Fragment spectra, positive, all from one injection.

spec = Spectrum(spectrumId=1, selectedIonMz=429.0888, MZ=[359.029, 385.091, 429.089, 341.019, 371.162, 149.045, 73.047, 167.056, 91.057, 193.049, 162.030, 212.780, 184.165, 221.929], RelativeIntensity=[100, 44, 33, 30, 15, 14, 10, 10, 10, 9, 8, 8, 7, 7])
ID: Reads as siloxane background ion. The spectrum may be mixed. Elutes at 227 s. Collision energy 23.

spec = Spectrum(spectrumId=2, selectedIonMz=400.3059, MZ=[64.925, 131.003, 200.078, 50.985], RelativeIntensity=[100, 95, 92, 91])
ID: Best ion formula, uncertain: C22H42NO5+. The spectrum may be mixed. Elutes at 228 s. Collision energy 23.

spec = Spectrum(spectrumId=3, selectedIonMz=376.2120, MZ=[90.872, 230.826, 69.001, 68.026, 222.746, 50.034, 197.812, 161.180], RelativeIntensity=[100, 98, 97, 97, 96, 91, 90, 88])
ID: Best ion formula, uncertain: C21H30NO5+. A better scan would help confirm this. Some main peaks are unassigned, so the spectrum may be mixed. Elutes at 224 s. Collision energy 23.

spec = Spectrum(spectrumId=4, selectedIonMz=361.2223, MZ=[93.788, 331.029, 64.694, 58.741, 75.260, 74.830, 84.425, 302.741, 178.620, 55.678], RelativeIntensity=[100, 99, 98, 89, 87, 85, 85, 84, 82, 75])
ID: Best ion formula, uncertain: C18H33O7+. A better scan would help confirm this. Some main peaks are unassigned, so the spectrum may be mixed. Elutes at 225 s. Collision energy 23.

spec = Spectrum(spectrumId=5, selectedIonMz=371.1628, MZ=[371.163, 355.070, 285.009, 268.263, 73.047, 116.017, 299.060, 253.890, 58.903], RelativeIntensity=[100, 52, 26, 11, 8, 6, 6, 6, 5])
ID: Reads as siloxane background ion. The spectrum may be mixed. Elutes at 228 s. Collision energy 23.

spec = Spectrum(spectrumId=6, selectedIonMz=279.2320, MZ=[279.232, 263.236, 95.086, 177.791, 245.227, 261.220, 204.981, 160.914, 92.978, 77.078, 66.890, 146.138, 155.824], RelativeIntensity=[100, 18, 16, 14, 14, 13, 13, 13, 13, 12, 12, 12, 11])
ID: Composition C18H31O2+; not identified further. Elutes at 227 s. Collision energy 23.

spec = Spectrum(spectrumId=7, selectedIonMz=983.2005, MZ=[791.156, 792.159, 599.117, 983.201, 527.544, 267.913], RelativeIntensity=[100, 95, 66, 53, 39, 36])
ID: [M+Na]+ of C50H40O20, probably O=C1OCCOC(=O)c2ccc(cc2)C(=O)OCCOC(=O)c2ccc(cc2)C(=O)OCCOC(=O)c2ccc(cc2)C(=O)OCCOC(=O)c2ccc(cc2)C(=O)OCCOC(=O)c2ccc1cc2. Another ion of the same compound would help confirm this. Elutes at 224 s. Collision energy 23.

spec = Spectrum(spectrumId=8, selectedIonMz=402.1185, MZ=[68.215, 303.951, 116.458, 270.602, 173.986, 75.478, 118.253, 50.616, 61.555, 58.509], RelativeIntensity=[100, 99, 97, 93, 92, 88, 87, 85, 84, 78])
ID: Best ion formula, uncertain: C20H20NO8+. Another ion of the same compound would help confirm this. Some main peaks are unassigned, so the spectrum may be mixed. Elutes at 226 s. Collision energy 23.

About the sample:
Species: Homo sapiens
Instrument: Thermo Orbitrap Exploris 240
Preparation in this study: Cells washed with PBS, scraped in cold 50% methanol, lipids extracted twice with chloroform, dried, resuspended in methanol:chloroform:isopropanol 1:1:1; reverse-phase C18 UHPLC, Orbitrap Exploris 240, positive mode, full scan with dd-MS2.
Time: 48 hours post infection
Material: cultured fibroblast cells
Strain: HFF-hTERT fibroblasts
Treatment: mock infection
Sample metadata: infection status: Uninfected
Dataset: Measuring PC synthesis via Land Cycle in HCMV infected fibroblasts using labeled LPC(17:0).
